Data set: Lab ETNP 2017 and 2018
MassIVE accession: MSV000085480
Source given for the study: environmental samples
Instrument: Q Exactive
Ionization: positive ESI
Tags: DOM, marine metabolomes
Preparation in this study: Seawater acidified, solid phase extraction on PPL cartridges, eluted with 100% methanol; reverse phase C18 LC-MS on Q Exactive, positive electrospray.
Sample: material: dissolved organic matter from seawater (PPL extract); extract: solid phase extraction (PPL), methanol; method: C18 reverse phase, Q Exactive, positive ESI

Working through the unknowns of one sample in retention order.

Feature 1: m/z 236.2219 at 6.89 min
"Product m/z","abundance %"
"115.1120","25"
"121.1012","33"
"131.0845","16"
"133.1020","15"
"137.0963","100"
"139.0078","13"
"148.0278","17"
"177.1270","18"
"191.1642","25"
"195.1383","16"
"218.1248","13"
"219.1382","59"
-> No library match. No formula scored well. Losses from the precursor: C2H7N to 191.1642.

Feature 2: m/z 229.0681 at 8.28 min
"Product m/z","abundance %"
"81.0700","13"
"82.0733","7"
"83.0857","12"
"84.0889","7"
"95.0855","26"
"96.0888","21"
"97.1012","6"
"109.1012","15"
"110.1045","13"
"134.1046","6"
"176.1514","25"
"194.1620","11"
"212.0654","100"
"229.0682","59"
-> Ion formula probably C14H13OS+.

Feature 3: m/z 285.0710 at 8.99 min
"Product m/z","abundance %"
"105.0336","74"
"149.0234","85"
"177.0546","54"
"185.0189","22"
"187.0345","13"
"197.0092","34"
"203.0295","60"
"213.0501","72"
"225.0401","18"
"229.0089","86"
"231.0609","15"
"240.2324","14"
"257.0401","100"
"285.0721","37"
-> Probably not a sample metabolite as such: calcium adduct ion, CaC9H17N4O2S+.

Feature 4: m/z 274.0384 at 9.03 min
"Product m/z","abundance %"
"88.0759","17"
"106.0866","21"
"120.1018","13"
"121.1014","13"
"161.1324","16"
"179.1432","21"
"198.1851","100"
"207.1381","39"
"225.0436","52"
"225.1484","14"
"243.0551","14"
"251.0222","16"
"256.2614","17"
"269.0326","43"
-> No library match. No formula scored well. Fragments with one fitting formula: 88.0759 C4H10NO+.

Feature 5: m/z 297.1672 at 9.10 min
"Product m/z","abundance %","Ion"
"84.9598","6",""
"95.0854","4","C7H11+"
"107.0854","5","C8H11+"
"109.1014","7","C8H13+"
"121.1013","4","C9H13+"
"123.0803","8","C8H11O+"
"125.0962","4","C8H13O+"
"133.0648","5","C9H9O+"
"163.1116","5","C11H15O+"
"176.9380","5",""
"204.9338","4",""
"232.9281","16",""
"250.9388","16",""
"297.1674","100","C14H26NaO5+ (precursor)"
-> Ion formula probably C14H26NaO5+. This ion alone may not settle the call.

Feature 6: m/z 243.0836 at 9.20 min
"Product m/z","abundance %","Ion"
"95.0855","2",""
"113.0598","2",""
"114.0549","8",""
"156.1383","2",""
"161.1322","2",""
"179.1431","5",""
"211.0575","10","C14H11S+"
"226.0810","100","C15H14S+•"
"243.0838","61","C15H15OS+ (precursor)"
-> Likely formula C15H14OS ([M+H]+, ion C15H15OS+).
Candidates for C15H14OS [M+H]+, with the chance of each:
- 9,9-dimethylthioxanthene 10-oxide, CC1(C)c2ccccc2S(=O)c2ccccc21 (0.10)
- 2,7-dimethyl-9H-thioxanthene 10-oxide, Cc1ccc2c(c1)Cc1cc(C)ccc1S2=O (0.07)
- 2-ethyl-8-methyldibenzothiophene 5-oxide, CCc1ccc2c(c1)-c1cc(C)ccc1S2=O (0.04)
- 1,2-dimethyl-9H-thioxanthene 10-oxide, Cc1ccc2c(c1C)Cc1ccccc1S2=O (0.04)
- other (0.75)

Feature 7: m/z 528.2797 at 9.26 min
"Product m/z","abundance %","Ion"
"111.0441","12","C6H7O2+"
"129.0546","15","C6H9O3+"
"149.0233","11","C8H5O3+"
"167.0339","29","C8H7O4+"
"183.1017","15","C10H15O3+"
"201.1121","12","C10H17O4+"
"203.0702","37","C12H11O3+"
"221.0810","51","C12H13O4+"
"239.0914","10","C12H15O5+"
"273.1694","10","C14H25O5+"
"275.1278","15","C16H19O4+"
"293.1383","100","C16H21O5+"
"421.1865","15",""
"493.2445","12","C26H37O9+"
-> [M+NH4]+ of C26H38O10; a weak lead is O=C(CCCCC(=O)OCCCCOC(=O)c1ccc(C(=O)OCCCCO)cc1)OCCCCO or something close to it.
Candidates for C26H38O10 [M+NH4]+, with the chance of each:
- O=C(CCCCC(=O)OCCCCOC(=O)c1ccc(C(=O)OCCCCO)cc1)OCCCCO (0.10)
- other (0.90)

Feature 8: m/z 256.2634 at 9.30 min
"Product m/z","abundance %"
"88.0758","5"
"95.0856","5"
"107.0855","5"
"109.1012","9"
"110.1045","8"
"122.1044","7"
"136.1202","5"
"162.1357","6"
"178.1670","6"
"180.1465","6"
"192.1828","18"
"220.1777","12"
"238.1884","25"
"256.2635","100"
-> Ion formula probably C16H34NO+. May be an in-source fragment.

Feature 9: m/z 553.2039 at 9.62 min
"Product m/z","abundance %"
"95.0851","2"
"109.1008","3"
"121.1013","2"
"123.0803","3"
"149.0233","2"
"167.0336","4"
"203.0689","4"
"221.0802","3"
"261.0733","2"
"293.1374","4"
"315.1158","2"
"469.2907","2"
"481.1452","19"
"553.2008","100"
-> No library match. No formula scored well. Fragments with one fitting formula: 123.0803 C8H11O+, 121.1013 C9H13+, 109.1008 C8H13+, 95.0851 C7H11+.

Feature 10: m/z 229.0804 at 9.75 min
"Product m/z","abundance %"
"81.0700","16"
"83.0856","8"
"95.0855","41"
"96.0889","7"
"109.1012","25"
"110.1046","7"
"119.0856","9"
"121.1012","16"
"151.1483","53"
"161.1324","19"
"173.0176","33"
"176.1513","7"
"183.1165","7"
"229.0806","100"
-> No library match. No formula scored well. Losses from the precursor: C4H8 to 173.0176.

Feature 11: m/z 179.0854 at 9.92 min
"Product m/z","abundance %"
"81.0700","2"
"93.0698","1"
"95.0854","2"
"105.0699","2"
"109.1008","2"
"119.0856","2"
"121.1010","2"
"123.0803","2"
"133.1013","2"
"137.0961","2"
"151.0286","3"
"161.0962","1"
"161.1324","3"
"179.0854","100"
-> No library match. No formula scored well.

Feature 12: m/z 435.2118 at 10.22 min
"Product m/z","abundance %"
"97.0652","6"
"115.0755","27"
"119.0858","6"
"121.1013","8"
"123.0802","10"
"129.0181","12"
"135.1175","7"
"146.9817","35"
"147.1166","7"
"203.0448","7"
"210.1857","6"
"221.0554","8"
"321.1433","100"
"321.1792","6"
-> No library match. No formula scored well. Fragments with one fitting formula: 147.1166 C11H15+, 129.0181 C5H5O4+, 123.0802 C8H11O+, 121.1013 C9H13+, 119.0858 C9H11+, 115.0755 C6H11O2+, 97.0652 C6H9O+.

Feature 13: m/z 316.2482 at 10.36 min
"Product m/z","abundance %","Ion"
"81.0701","9","C6H9+"
"88.0758","25",""
"95.0856","8","C7H11+"
"106.0863","52",""
"116.0706","100",""
"134.0812","16",""
"147.1167","7","C11H15+"
"203.1795","5","C15H23+"
"211.0964","6",""
"221.1901","16","C15H25O+"
"249.1850","42","C16H25O2+"
"255.2315","9","C16H31O2+"
"267.1954","13","C16H27O3+"
"281.2110","7","C17H29O3+"
-> Composition C17H34NO4+; not identified further. This scan alone may not settle the call.

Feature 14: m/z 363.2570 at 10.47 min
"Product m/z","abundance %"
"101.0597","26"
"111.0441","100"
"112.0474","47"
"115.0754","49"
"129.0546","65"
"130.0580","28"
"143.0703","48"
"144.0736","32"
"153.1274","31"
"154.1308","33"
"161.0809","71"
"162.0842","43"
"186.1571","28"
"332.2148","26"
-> Likely formula C18H32O6 ([M+NH4]+, ion C18H36NO6+). What was isolated is the M+1 isotope of that ion.

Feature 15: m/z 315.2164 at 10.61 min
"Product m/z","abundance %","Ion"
"81.0700","29","C6H9+"
"83.0493","17","C5H7O+"
"95.0855","32","C7H11+"
"97.0648","9","C6H9O+"
"101.0598","31","C5H9O2+"
"111.0441","100","C6H7O2+"
"115.0754","53","C6H11O2+"
"129.0546","93","C6H9O3+"
"137.1325","9","C10H17+"
"143.0703","29","C7H11O3+"
"147.0652","22","C6H11O4+"
"161.0809","39","C7H13O4+"
"265.1801","4",""
"283.1945","4",""
-> Likely formula C17H30O5 ([M+H]+, ion C17H31O5+).

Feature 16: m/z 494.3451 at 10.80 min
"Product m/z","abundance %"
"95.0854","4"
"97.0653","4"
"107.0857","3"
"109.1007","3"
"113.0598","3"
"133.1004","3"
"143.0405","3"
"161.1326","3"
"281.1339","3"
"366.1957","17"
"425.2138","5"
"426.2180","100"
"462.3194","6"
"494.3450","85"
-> Composition C26H49NNaO6+; not identified further. This ion alone may not settle the call.

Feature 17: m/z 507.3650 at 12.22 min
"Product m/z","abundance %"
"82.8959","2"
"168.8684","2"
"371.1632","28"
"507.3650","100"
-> Composition C28H52NaO6+; not identified further. This ion alone may not settle the call.
